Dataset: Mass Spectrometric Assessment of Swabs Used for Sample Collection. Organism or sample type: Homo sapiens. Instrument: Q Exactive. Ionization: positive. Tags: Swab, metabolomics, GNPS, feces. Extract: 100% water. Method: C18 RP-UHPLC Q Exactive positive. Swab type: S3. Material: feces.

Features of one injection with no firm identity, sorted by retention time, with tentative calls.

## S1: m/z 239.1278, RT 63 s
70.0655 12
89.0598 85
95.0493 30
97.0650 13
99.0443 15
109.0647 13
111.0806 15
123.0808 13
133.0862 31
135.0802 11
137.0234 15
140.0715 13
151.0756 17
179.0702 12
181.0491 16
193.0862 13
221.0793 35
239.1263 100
Precursor loses C2H6O to 193.0862. Small ions: 133.0862 C6H13O3+, 111.0806 C7H11O+, 99.0443 C5H7O2+, 95.0493 C6H7O+, 89.0598 C4H9O2+. Often a marker: 133.0862 (polyethylene glycol unit), 89.0598 (polyethylene glycol unit); isomers are possible. Formula: undetermined. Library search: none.

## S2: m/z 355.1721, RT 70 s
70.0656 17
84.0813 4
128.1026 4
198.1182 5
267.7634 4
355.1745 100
Small ions: 84.0813 C5H10N+, 70.0656 C4H8N+. Often a marker: 84.0813 (lysine or pipecolate immonium), 70.0656 (proline immonium); isomers are possible. Formula: undetermined. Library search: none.

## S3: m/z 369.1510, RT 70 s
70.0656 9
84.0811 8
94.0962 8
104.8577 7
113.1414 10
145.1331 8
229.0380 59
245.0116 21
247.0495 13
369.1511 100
Small ions: 84.0811 C5H10N+, 70.0656 C4H8N+. Formula: undetermined. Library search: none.

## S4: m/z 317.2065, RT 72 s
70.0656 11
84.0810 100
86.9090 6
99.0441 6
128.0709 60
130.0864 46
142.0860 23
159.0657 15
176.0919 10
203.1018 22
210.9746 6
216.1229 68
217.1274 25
Ion C15H29N2O5+, likely [M+H]+ of C15H28N2O5; structure open. Class: Carboxylic acids and derivatives.

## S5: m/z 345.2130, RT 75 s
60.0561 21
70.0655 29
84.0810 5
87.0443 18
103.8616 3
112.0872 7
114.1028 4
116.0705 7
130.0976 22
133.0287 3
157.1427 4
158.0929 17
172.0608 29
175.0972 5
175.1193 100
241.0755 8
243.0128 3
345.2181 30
Ion formula probably C15H29N4O5+.
Ranked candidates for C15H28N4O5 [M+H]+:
- N=C(N)NCCCC(NC(=O)CCCCCCCC(=O)O)C(=O)O (in silico): 14%
- not listed: 86%

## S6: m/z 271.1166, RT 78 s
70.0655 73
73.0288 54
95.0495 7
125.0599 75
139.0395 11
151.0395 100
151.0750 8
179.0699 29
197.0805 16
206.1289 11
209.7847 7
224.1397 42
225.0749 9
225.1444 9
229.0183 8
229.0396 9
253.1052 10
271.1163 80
Precursor loses C6H10O4 to 125.0599. Small ions: 139.0395 C7H7O3+, 125.0599 C7H9O2+, 95.0495 C6H7O+, 73.0288 C3H5O2+, 70.0655 C4H8N+. Often a marker: 70.0655 (proline immonium); isomers are possible. Formula: undetermined. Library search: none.

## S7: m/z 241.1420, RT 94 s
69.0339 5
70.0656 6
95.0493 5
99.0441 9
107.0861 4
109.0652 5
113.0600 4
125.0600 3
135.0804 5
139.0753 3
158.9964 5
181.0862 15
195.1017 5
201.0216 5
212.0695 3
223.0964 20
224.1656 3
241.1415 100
Small ions: 135.0804 C9H11O+, 99.0441 C5H7O2+, 95.0493 C6H7O+, 70.0656 C4H8N+, 69.0339 C4H5O+. Often a marker: 70.0656 (proline immonium); isomers are possible. Formula: undetermined. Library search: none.

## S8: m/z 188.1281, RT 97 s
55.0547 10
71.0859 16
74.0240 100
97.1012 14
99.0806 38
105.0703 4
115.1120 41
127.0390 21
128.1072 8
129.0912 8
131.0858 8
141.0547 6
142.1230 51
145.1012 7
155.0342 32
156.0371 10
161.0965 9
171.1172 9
Precursor loses CH2O2 to 142.1230. Tentatively 2-amino-4-oxononanoic acid, CCCCCC(=O)CC(N)C(=O)O (C9H17NO3, [M+H]+). Class: Carboxylic acids and derivatives.
Ranked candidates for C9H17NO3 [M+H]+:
- 2-amino-4-oxononanoic acid, CCCCCC(=O)CC(N)C(=O)O: 68%
- not listed: 32%

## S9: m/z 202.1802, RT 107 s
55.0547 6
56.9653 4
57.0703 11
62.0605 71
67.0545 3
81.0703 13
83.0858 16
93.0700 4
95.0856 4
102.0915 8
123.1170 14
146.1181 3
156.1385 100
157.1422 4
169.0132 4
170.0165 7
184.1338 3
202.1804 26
Precursor loses C2H6O to 156.1385. Ion C11H24NO2+, likely [M+H]+ of C11H23NO2; structure open. A better scan would help confirm this.
Ranked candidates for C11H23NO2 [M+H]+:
- N-(2-hydroxyethyl)nonanamide, CCCCCCCCC(=O)NCCO: 35%
- 4-Hydroxy-1-(2-hydroxyethyl)-2,2,6,6-tetramethylpiperidine, CC1(C)CC(O)CC(C)(C)N1CCO: 5%
- N-(2-hydroxyethyl)-7-methyloctanamide, CC(C)CCCCCC(=O)NCCO: 4%
- not listed: 56%

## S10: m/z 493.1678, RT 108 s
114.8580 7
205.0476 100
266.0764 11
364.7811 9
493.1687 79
Ion C22H30NaO11+, likely [M+Na]+ of C22H30O11; structure open. A better scan would help confirm this.
Ranked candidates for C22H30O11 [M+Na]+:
- COc1cc(C(O)C(CO)Oc2c(OC)cc(C(O)C(O)CO)cc2OC)cc(OC)c1O (in silico): 13%
- not listed: 87%

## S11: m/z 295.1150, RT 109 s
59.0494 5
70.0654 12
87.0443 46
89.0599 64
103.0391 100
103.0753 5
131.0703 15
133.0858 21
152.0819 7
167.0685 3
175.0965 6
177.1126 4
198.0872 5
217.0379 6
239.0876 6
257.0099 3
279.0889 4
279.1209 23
Small ions: 133.0858 C6H13O3+, 131.0703 C6H11O3+, 103.0391 C4H7O3+, 89.0599 C4H9O2+, 87.0443 C4H7O2+. Often a marker: 133.0858 (polyethylene glycol unit), 89.0599 (polyethylene glycol unit); isomers are possible. Tentative formulas, best first: C11H15N6O4+ (score 0.47, explains 88%). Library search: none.

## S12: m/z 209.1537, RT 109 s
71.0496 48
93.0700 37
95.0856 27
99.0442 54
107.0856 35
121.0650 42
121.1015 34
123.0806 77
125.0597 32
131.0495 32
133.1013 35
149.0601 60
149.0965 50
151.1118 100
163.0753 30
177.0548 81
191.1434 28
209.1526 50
Precursor loses H2O to 191.1434. Ion C13H21O2+, likely [M+H]+ of C13H20O2; structure open.

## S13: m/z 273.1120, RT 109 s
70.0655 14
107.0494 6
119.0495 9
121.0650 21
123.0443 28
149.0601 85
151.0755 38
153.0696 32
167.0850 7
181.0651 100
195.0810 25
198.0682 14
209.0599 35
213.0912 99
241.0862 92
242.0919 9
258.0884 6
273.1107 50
Precursor loses CH4O to 241.0862, C2H4O2 to 213.0912. Small ions: 123.0443 C7H7O2+, 121.0650 C8H9O+, 107.0494 C7H7O+, 70.0655 C4H8N+. Formula: undetermined. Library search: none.

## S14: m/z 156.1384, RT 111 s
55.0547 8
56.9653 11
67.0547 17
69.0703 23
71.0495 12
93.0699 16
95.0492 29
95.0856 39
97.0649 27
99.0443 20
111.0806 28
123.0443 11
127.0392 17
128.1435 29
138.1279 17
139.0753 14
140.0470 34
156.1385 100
Precursor loses H2O to 138.1279, CO to 128.1435, C2H7N to 111.0806, C3H9N to 97.0649. Ion formula probably C9H18NO+.

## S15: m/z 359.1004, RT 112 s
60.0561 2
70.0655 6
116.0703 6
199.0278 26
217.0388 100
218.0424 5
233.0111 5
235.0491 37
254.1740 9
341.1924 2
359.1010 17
Small ions: 116.0703 C5H10NO2+, 70.0655 C4H8N+. Formula: undetermined. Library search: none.

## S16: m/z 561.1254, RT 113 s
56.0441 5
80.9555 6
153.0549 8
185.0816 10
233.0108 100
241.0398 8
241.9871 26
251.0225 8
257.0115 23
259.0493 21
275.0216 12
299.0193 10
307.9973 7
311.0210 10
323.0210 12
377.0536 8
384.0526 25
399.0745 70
Precursor loses C6H10O5 to 399.0745. Small ions: 153.0549 C8H9O3+. Formula: undetermined. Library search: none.

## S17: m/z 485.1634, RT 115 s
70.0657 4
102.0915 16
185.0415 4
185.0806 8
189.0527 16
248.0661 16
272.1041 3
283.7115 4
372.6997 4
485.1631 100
Small ions: 102.0915 C5H12NO+, 70.0657 C4H8N+. Often a marker: 70.0657 (proline immonium); isomers are possible. Formula: undetermined. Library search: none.

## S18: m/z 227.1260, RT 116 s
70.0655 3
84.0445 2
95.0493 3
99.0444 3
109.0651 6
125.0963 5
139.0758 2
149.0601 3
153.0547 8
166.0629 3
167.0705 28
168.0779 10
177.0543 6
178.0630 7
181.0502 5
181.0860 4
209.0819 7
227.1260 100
Small ions: 153.0547 C8H9O3+, 125.0963 C8H13O+, 95.0493 C6H7O+, 70.0655 C4H8N+. Formula: undetermined. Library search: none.

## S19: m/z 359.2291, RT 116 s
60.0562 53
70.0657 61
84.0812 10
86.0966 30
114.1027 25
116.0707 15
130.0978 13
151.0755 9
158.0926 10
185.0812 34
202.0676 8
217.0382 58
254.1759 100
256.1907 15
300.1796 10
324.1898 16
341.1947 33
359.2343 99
Small ions: 130.0978 C5H12N3O+, 116.0707 C5H10NO2+, 114.1027 C5H12N3+, 86.0966 C5H12N+, 70.0657 C4H8N+. Often a marker: 86.0966 (leucine or isoleucine immonium), 70.0657 (proline immonium); isomers are possible. Formula: undetermined. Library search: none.

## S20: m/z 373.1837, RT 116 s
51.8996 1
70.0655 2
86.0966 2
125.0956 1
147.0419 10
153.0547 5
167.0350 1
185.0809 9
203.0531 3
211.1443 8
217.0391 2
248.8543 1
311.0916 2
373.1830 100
Small ions: 153.0547 C8H9O3+, 86.0966 C5H12N+, 70.0655 C4H8N+. Often a marker: 86.0966 (leucine or isoleucine immonium), 70.0655 (proline immonium); isomers are possible. Formula: undetermined. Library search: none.

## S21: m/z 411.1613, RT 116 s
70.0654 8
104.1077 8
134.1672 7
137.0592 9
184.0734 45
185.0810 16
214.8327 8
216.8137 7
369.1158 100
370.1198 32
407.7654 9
Precursor loses C3H6 to 369.1158. Small ions: 104.1077 C5H14NO+, 70.0654 C4H8N+. Formula: undetermined. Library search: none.

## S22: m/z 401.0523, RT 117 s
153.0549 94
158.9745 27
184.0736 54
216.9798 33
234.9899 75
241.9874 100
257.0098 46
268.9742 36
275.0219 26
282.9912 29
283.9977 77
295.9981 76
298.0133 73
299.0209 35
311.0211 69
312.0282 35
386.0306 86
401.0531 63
Likely metal adduct ion.

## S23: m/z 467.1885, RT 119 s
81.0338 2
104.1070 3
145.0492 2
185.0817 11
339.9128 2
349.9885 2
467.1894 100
Tentatively dihydrophaseic acid 4-O-glucoside, CC(C=CC1(O)C2(C)COC1(C)CC(OC1OC(CO)C(O)C(O)C1O)C2)=CC(=O)O or a related isomer (C21H32O10, [M+Na]+). Another ion of the same compound would help confirm this.

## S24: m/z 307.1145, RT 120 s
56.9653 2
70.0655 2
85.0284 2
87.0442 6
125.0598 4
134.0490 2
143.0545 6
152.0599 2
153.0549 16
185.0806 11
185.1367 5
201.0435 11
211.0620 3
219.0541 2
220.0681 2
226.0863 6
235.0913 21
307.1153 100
Ion formula probably C14H20NaO6+. A better scan would help confirm this.

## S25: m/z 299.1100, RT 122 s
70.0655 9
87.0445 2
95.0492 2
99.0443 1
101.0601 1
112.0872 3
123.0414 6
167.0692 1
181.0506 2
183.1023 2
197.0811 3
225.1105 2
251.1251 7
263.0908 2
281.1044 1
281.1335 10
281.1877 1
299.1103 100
Precursor loses C2H2O3 to 225.1105, C5H8O4 to 167.0692. Small ions: 112.0872 C5H10N3+, 101.0601 C5H9O2+, 95.0492 C6H7O+, 87.0445 C4H7O2+, 70.0655 C4H8N+. Often a marker: 70.0655 (proline immonium); isomers are possible. Formula: undetermined. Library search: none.
